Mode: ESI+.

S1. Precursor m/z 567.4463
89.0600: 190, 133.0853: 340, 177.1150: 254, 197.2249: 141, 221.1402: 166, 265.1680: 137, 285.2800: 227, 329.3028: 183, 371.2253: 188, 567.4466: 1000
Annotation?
Ion C30H63O9+, likely [M+H]+ of C30H62O9; structure open. Retention time: 7.3 min.

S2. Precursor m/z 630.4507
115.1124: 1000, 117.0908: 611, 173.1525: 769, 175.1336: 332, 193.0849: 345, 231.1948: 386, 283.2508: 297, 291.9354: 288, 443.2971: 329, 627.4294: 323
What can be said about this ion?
Tentative formulas, best first: C41H60NO4+, score 0.17. Retention time: 8.9 min.

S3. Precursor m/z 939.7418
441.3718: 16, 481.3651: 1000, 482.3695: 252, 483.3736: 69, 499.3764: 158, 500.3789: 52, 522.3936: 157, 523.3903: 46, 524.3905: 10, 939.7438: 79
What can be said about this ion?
Tentative composition C60H100NaO6+. Retention time: 7.6 min.

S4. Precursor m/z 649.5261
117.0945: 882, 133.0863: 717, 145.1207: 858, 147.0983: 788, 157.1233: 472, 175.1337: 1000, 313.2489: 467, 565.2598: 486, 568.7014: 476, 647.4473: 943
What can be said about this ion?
Tentative composition C36H73O9+. Some main peaks are unassigned, so the spectrum may be mixed. Retention time: 8.0 min.

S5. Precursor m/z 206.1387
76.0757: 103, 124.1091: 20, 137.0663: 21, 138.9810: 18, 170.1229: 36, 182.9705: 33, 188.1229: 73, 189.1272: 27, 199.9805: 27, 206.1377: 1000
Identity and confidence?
Ion formula C9H20NO4+; adduct and structure open. A better scan would help confirm this. Retention time: 9.8 min.

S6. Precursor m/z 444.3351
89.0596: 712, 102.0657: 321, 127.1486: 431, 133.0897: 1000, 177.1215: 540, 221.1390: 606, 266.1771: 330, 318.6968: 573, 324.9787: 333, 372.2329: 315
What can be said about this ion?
Low-mass fragments fit 127.1486 C9H19+, 89.0596 C4H9O2+. Retention time: 8.4 min.

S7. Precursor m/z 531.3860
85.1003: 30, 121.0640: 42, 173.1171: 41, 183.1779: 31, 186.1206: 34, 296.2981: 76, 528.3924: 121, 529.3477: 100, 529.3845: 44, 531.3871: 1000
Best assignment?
Tentative composition C27H56NaO8+. Another ion of the same compound would help confirm this. Retention time: 7.0 min.

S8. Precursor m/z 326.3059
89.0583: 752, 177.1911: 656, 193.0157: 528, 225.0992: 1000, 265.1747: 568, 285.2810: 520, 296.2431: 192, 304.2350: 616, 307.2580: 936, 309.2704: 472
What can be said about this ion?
Tentative composition C20H40NO2+. Retention time: 7.0 min.

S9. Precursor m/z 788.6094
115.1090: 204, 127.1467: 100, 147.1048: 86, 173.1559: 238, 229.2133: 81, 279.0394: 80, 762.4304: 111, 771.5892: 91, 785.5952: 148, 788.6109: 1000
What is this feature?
Neutral losses: NH3 to 771.5892. Low-mass fragments fit 127.1467 C9H19+. Retention time: 7.5 min.

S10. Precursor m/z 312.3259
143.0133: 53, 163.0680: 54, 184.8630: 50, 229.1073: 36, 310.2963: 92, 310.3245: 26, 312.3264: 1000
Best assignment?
Tentative composition C20H42NO+. A better scan would help confirm this. Retention time: 8.6 min.

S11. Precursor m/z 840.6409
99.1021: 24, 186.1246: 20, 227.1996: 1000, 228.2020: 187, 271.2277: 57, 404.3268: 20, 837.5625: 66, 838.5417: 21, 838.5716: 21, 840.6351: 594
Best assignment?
Likely CCCCCCCCCCCC(=O)OCCOCCOCCOCCOCCOCCOCCOCCOCCOCCOC(=O)CCCCCCCCCCC or a close isomer (C44H86O13, [M+NH4]+). Retention time: 9.0 min.
Assigned peaks: 227.1996 C14H27O2+; 271.2277 C16H31O3+; 840.6351 C44H90NO13+ (precursor)
Ranked candidates for C44H86O13 [M+NH4]+: CCCCCCCCCCCC(=O)OCCOCCOCCOCCOCCOCCOCCOCCOCCOCCOC(=O)CCCCCCCCCCC, p=0.76; something else, p=0.24

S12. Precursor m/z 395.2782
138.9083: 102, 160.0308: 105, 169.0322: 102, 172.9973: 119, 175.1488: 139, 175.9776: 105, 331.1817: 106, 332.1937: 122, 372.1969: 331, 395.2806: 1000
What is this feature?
Ion formula C21H40NaO5+; adduct and structure open. Another ion of the same compound would help confirm this. Retention time: 7.6 min.

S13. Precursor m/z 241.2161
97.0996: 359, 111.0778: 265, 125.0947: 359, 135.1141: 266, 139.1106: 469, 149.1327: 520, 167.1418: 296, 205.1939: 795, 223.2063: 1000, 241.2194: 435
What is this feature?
Ion C15H29O2+, likely [M+H]+ of C15H28O2; structure open. Retention time: 6.9 min.
Assigned peaks: 97.0996 C7H13+; 125.0947 C8H13O+; 139.1106 C9H15O+; 167.1418 C11H19O+ (C4H10O lost); 205.1939 C15H25+ (2 H2O lost); 223.2063 C15H27O+ (H2O lost)

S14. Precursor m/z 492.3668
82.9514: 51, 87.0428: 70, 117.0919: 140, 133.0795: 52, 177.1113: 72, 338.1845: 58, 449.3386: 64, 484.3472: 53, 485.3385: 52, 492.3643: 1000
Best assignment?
Ion formula C27H51NNaO5+; adduct and structure open. Another ion of the same compound would help confirm this. Retention time: 7.8 min.

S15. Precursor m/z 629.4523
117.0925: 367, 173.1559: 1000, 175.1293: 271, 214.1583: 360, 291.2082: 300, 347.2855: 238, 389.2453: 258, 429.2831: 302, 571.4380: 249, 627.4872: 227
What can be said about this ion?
Low-mass fragments fit 117.0925 C6H13O2+. Retention time: 9.0 min.

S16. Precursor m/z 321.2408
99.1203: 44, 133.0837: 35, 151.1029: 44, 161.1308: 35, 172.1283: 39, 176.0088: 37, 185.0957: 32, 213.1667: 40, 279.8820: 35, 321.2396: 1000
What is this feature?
Ion formula C18H34NaO3+; adduct and structure open. Another ion of the same compound would help confirm this. Retention time: 6.8 min.

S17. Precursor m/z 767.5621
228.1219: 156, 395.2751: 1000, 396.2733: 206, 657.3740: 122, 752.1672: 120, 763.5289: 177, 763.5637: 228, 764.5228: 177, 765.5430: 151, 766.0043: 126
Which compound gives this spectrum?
Ion formula C42H80NaO10+; adduct and structure open. Another ion of the same compound would help confirm this. Retention time: 7.6 min.

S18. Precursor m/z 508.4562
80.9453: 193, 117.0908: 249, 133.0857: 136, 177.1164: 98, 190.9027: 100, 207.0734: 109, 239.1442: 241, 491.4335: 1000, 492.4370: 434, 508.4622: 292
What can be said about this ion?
[M+NH4]+ of C28H58O6; a weak lead is 2-[2-[2-[2-(2-octadecoxyethoxy)ethoxy]ethoxy]ethoxy]ethanol, CCCCCCCCCCCCCCCCCCOCCOCCOCCOCCOCCO or something close to it. A better scan would help confirm this. Retention time: 8.6 min.
Assigned peaks: 117.0908 C6H13O2+; 491.4335 C28H59O6+ (NH3 lost); 508.4622 C28H62NO6+ (precursor)
Ranked candidates for C28H58O6 [M+NH4]+: 2-[2-[2-[2-(2-octadecoxyethoxy)ethoxy]ethoxy]ethoxy]ethanol, CCCCCCCCCCCCCCCCCCOCCOCCOCCOCCOCCO, p=0.40; something else, p=0.60

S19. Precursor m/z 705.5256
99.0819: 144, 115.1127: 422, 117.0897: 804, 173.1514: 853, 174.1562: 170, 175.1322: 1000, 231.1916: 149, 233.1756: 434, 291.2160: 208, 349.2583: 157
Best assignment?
Low-mass fragments fit 99.0819 C6H11O+. Retention time: 9.7 min.

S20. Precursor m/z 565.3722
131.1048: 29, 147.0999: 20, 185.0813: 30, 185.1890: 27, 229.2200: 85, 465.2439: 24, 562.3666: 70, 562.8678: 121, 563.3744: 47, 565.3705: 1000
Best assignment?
Not annotated. Retention time: 6.8 min.

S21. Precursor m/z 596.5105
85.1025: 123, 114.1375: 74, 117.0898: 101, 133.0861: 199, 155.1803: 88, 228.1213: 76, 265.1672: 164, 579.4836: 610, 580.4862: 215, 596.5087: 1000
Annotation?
Ion C32H70NO8+, likely [M+NH4]+ of C32H66O8; structure open. Class: Organooxygen compounds. A better scan would help confirm this. Retention time: 8.6 min.
Assigned peaks: 85.1025 C6H13+; 117.0898 C6H13O2+; 155.1803 C11H23+; 228.1213 C11H18NO4+; 579.4836 C32H67O8+ (NH3 lost); 596.5087 C32H70NO8+ (precursor)
Ranked candidates for C32H66O8 [M+NH4]+: CCCCCCCCCCCCCCCCCCOCCOCCOCCOCCOCCOCCOCCO, p=0.43; something else, p=0.57

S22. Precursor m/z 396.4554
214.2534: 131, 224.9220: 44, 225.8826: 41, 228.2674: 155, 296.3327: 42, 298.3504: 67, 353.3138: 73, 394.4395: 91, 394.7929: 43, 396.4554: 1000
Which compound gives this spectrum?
Tentative composition C27H58N+. Retention time: 8.0 min.

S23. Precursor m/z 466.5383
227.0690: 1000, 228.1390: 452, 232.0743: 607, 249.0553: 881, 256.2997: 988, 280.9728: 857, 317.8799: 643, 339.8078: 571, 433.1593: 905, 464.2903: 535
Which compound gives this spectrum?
Tentative composition C32H68N+. A better scan would help confirm this. Retention time: 9.8 min.

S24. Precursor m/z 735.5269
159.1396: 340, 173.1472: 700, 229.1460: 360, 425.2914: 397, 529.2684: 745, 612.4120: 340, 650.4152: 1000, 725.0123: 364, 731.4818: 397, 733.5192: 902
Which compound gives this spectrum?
Low-mass fragments fit 159.1396 C9H19O2+. Retention time: 7.6 min.

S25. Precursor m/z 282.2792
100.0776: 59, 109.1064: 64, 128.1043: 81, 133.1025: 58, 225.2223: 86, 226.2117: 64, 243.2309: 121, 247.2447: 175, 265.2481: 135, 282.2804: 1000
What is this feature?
Tentative composition C18H36NO+. Retention time: 7.3 min.

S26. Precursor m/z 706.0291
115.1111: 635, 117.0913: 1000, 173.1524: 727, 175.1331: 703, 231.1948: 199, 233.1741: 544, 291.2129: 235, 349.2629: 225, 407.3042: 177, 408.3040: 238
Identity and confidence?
Unassigned. Retention time: 9.7 min.

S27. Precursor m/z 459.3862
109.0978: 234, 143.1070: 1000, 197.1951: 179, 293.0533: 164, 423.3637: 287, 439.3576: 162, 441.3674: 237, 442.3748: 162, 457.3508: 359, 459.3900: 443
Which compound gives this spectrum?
Tentative composition C30H51O3+. A better scan would help confirm this. Retention time: 7.8 min.

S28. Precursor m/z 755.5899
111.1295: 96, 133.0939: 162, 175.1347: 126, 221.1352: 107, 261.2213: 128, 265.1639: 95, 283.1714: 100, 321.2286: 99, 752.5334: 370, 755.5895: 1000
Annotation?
Tentative composition C40H83O12+. A better scan would help confirm this. Retention time: 8.5 min.

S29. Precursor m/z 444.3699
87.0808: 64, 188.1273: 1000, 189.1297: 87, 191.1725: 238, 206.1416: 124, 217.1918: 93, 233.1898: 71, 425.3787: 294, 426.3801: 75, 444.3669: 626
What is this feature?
Tentative composition C25H50NO5+. A better scan would help confirm this. Retention time: 7.6 min.
Assigned peaks: 87.0808 C5H11O+; 188.1273 C9H18NO3+; 233.1898 C16H25O+; 444.3669 C25H50NO5+ (precursor)

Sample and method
Sample origin: Homo sapiens
Mass spectrometer: maXis
Preparation in this study: Skin swab extracts analysed by LC-MS/MS on a maXis qTOF instrument.
Material: skin swab extract
Data set: skin swabs
Repository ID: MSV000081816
